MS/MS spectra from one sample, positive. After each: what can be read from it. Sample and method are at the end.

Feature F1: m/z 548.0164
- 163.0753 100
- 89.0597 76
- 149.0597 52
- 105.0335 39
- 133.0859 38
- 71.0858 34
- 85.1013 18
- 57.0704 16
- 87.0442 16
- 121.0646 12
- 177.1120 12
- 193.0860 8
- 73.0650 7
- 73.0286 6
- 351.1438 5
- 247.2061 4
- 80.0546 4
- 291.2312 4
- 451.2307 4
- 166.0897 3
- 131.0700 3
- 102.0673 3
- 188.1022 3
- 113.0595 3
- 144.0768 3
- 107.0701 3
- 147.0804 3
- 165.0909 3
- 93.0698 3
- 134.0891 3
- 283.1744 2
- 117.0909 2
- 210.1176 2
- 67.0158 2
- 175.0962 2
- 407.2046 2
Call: By mass alone: 133.0859 C6H13O3+, 121.0646 C8H9O+, 89.0597 C4H9O2+, 87.0442 C4H7O2+, 85.1013 C6H13+, 73.0650 C4H9O+, 73.0286 C3H5O2+, 71.0858 C5H11+, 57.0704 C4H9+. Ranked ion formulas (unconfirmed): C18H14NO19+ (81% of fragment height). RT 6.5 min.

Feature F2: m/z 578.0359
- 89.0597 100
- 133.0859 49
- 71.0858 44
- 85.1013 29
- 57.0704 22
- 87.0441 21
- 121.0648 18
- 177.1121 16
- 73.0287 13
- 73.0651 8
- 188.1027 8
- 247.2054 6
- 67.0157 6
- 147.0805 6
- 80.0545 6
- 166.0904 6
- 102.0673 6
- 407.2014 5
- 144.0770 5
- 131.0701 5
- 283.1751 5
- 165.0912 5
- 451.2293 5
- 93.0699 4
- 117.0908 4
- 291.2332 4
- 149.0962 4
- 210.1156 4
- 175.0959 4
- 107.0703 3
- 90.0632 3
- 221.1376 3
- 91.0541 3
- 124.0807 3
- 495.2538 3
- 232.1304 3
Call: By mass alone: 144.0770 C5H10N3O2+, 133.0859 C6H13O3+, 131.0701 C6H11O3+, 121.0648 C8H9O+, 89.0597 C4H9O2+, 87.0441 C4H7O2+, 85.1013 C6H13+, 73.0651 C4H9O+, 73.0287 C3H5O2+, 71.0858 C5H11+, 57.0704 C4H9+. RT 6.5 min.

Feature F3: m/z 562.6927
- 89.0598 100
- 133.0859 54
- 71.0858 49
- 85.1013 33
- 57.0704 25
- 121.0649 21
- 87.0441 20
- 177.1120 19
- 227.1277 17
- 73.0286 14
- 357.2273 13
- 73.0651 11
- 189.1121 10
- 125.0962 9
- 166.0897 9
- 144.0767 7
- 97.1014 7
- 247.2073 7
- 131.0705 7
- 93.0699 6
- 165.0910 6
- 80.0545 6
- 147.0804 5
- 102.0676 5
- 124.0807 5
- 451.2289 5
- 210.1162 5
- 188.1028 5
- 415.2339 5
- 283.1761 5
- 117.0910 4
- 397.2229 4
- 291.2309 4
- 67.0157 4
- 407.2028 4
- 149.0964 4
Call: By mass alone: 165.0910 C10H13O2+, 144.0767 C5H10N3O2+, 133.0859 C6H13O3+, 131.0705 C6H11O3+, 125.0962 C8H13O+, 121.0649 C8H9O+, 97.1014 C7H13+, 93.0699 C7H9+, 89.0598 C4H9O2+, 87.0441 C4H7O2+, 85.1013 C6H13+, 73.0651 C4H9O+, 73.0286 C3H5O2+, 71.0858 C5H11+, 57.0704 C4H9+. RT 6.5 min.

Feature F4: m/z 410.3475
- 89.0598 100
- 133.0859 49
- 57.0704 26 (C4H9+)
- 239.1488 21 (C10H23O6+ (loss of C11H25N))
- 71.0858 20 (C5H11+)
- 85.1013 19 (C6H13+)
- 393.3211 14 (C21H45O6+ (loss of NH3))
- 177.1122 9
- 73.0651 4 (C4H9O+)
- 151.0961 4
- 154.0862 4
- 107.0701 3
- 97.1014 3
- 83.0857 3
- 99.1169 3
- 243.2326 3
- 343.2211 2
- 87.0441 2
- 195.1227 2
- 81.0700 2
Call: Tentatively 2-[2-[2-[2-(2-undecoxyethoxy)ethoxy]ethoxy]ethoxy]ethanol, CCCCCCCCCCCOCCOCCOCCOCCOCCO or a related isomer (C21H44O6, [M+NH4]+). Likely class: Organooxygen compounds. Estimated probability 0.57. RT 6.8 min.
Ranked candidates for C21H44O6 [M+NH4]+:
  2-[2-[2-[2-(2-undecoxyethoxy)ethoxy]ethoxy]ethoxy]ethanol, CCCCCCCCCCCOCCOCCOCCOCCOCCO: 0.57
  CC(C)CCCCCCCCOCCOCCOCCOCCOCCO: 0.06
  CCCCCCCC(C)CCOCCOCCOCCOCCOCCO: 0.05
  CCC(C)CCCCCCCOCCOCCOCCOCCOCCO: 0.05
  something else: 0.27

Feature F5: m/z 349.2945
- 89.0597 100
- 133.0858 34
- 57.0704 24 (C4H9+)
- 71.0858 22 (C5H11+)
- 85.1012 19 (C6H13+)
- 195.1224 18 (C8H19O5+ (loss of C11H22))
- 107.0703 8 (C4H11O3+)
- 177.1120 5
- 151.0964 5 (C6H15O4+ (loss of C13H26O))
- 95.0853 4 (C7H11+)
- 69.0702 3
- 99.1173 3
- 73.0652 3
- 81.0702 3
- 97.1012 2
- 87.0440 2
Call: [M+H]+ of C19H40O5; probably 2-[2-[2-(2-undecoxyethoxy)ethoxy]ethoxy]ethanol, CCCCCCCCCCCOCCOCCOCCOCCO or a near isomer. Likely class: Organooxygen compounds. Estimated probability 0.71. RT 6.8 min.
Ranked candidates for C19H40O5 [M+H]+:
  2-[2-[2-(2-undecoxyethoxy)ethoxy]ethoxy]ethanol, CCCCCCCCCCCOCCOCCOCCOCCO: 0.71
  something else: 0.29

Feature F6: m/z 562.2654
- 163.0752 100 (C10H11O2+)
- 149.0596 92 (C9H9O2+)
- 105.0334 46 (C7H5O+)
- 193.0857 14 (C11H13O3+)
- 89.0597 8 (C4H9O2+)
- 365.1595 6 (C19H25O7+ (loss of C10H15NO3))
- 127.0754 5 (C7H11O2+)
- 57.0703 5 (C4H9+)
- 71.0858 4 (C5H11+)
- 133.0857 3
- 85.1012 3
- 221.1179 2
- 155.0700 2
Call: C29H40NO10+; most likely C29H36O10 as [M+NH4]+. No structure assigned. Likely class: Benzene and substituted derivatives. Estimated probability 0.90. RT 6.8 min.

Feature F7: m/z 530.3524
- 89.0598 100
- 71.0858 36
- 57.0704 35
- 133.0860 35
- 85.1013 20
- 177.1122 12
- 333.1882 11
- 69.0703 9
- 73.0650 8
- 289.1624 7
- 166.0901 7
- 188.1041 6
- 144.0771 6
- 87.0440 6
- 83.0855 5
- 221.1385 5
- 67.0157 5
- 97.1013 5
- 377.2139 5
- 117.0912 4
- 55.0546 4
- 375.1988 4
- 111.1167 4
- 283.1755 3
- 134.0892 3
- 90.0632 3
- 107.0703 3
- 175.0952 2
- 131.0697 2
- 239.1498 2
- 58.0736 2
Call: By mass alone: 144.0771 C5H10N3O2+, 133.0860 C6H13O3+, 89.0598 C4H9O2+, 87.0440 C4H7O2+, 85.1013 C6H13+, 83.0855 C6H11+, 73.0650 C4H9O+, 71.0858 C5H11+, 69.0703 C5H9+, 57.0704 C4H9+. RT 7.0 min.

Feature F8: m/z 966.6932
- 89.0598 100 (C4H9O2+)
- 133.0859 48 (C6H13O3+)
- 71.0858 31 (C5H11+)
- 57.0704 29 (C4H9+)
- 87.0441 19 (C4H7O2+)
- 85.1013 19 (C6H13+)
- 177.1122 16 (C8H17O4+)
- 117.0910 10 (C6H13O2+)
- 73.0651 10 (C4H9O+)
- 131.0704 5 (C6H11O3+)
- 99.1169 4 (C7H15+)
- 183.2108 3
- 69.0702 3
- 113.1326 3
- 111.1170 3
- 175.0964 3
- 221.1388 2
- 97.1013 2
- 107.0703 2
- 161.1172 2
- 83.0857 2
Call: Tentatively CCCCCCCCCCCCCOCCOCCOCCOCCOCCOCCOCCOCCOCCOCCOCCOCCOCCOCCOCCOCCOCCO or a related isomer (C47H96O18, [M+NH4]+). Estimated probability 0.51. RT 7.0 min.
Ranked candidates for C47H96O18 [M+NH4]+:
  CCCCCCCCCCCCCOCCOCCOCCOCCOCCOCCOCCOCCOCCOCCOCCOCCOCCOCCOCCOCCOCCO: 0.28
  CC(C)CCCCCCCCCCOCCOCCOCCOCCOCCOCCOCCOCCOCCOCCOCCOCCOCCOCCOCCOCCOCCO: 0.15
  something else: 0.57

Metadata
Source given for the study: environmental samples
Instrument: Q Exactive
Preparation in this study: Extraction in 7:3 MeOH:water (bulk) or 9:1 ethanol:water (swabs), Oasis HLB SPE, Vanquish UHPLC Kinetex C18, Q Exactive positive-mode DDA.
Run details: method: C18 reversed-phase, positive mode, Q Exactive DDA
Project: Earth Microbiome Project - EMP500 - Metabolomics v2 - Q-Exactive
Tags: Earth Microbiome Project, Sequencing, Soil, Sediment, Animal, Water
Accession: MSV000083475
